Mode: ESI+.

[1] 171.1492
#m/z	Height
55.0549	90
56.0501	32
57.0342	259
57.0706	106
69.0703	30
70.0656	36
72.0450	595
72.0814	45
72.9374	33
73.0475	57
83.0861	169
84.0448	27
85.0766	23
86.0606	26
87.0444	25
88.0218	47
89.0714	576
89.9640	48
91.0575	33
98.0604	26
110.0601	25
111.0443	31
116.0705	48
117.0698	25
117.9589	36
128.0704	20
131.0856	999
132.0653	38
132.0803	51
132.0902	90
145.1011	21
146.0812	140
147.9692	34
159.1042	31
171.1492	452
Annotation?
Likely formula C9H18N2O ([M+H]+, ion C9H19N2O+). RT 911 s.
Peak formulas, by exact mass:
- 55.0549 = C4H7+ (C5H12N2O lost)
- 57.0342 = C3H5O+ (C6H14N2 lost)
- 57.0706 = C4H9+ (C5H10N2O lost)
- 72.0450 = C3H6NO+ (C6H13N lost)
- 72.0814 = C4H10N+ (C5H9NO lost)
- 83.0861 = C6H11+ (C3H8N2O lost)
- 89.0714 = C3H9N2O+ (C6H10 lost)
- 171.1492 = precursor

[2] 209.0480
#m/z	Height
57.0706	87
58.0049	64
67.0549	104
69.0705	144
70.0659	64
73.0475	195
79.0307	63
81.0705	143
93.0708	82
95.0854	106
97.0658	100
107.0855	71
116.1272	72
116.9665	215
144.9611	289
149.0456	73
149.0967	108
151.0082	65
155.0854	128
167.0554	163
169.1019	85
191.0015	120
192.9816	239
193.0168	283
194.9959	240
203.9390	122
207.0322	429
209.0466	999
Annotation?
Low-mass fragments fit 81.0705 C6H9+, 69.0705 C5H9+. RT 912 s.

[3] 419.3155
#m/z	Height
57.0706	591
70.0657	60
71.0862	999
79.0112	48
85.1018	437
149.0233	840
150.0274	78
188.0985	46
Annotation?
Likely formula C26H42O4 ([M+H]+, ion C26H43O4+). RT 914 s.
Candidates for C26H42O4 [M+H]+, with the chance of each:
- 0.30 Diisononyl phthalate, CC(C)CCCCCCOC(=O)c1ccccc1C(=O)OCCCCCCC(C)C
- 0.05 Bis(3,5,5-trimethylhexyl) phthalate, CC(CCOC(=O)c1ccccc1C(=O)OCCC(C)CC(C)(C)C)CC(C)(C)C
- 0.03 bis(2,4-dimethylheptyl) benzene-1,2-dicarboxylate, CCCC(C)CC(C)COC(=O)c1ccccc1C(=O)OCC(C)CC(C)CCC
- 0.62 other
Peak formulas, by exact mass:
- 57.0706 = C4H9+
- 71.0862 = C5H11+
- 85.1018 = C6H13+
- 149.0233 = C8H5O3+

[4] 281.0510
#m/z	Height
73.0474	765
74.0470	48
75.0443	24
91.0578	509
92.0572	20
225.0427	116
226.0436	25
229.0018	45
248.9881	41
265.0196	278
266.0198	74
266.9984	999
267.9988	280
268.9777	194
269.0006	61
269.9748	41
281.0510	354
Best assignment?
Reads as siloxane background ion. RT 911 s.

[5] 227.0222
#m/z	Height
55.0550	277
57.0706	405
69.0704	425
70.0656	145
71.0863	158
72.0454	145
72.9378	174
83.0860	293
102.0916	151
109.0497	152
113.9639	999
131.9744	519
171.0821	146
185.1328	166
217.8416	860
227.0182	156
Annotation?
Low-mass fragments fit 109.0497 C3H9O4+, 69.0704 C5H9+. RT 910 s.

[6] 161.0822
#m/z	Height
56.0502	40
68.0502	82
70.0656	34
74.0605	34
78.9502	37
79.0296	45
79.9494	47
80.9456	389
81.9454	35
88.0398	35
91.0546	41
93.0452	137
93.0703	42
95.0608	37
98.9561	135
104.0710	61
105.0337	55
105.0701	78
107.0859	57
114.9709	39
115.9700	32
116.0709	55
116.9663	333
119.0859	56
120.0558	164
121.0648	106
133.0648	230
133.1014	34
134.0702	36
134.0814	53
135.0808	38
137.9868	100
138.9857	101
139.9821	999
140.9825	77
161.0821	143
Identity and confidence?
Composition C8H9N4+; not identified further. A better scan would help confirm this. Much of the strong signal is not assigned to this ion. RT 914 s.

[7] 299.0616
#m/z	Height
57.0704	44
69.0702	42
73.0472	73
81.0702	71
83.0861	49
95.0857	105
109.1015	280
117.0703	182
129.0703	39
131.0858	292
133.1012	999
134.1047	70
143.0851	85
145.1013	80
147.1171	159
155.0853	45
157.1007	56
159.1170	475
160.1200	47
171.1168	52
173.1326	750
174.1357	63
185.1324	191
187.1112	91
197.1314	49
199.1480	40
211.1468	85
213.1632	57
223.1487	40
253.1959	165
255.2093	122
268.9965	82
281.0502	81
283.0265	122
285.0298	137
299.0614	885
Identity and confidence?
Low-mass fragments fit 95.0857 C7H11+, 81.0702 C6H9+. RT 912 s.

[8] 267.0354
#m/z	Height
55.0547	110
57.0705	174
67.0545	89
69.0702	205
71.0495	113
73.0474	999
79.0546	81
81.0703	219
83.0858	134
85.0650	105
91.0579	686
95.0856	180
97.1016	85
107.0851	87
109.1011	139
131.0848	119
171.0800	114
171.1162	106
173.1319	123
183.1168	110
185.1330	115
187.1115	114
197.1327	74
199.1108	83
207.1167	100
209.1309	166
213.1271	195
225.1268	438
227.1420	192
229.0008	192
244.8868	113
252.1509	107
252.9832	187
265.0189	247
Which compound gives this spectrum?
Low-mass fragments fit 55.0547 C4H7+. RT 911 s.

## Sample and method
Source given for the study: environmental samples
Mass spectrometer: Q Exactive HF
Preparation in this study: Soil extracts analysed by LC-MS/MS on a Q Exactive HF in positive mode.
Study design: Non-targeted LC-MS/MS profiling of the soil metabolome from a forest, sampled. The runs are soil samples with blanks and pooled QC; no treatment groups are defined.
Method: positive mode LC-MS/MS, Q Exactive HF
Material: forest soil
Setting: forest
Title: Tuebingen Forest Soil Meta-Metabolome
MassIVE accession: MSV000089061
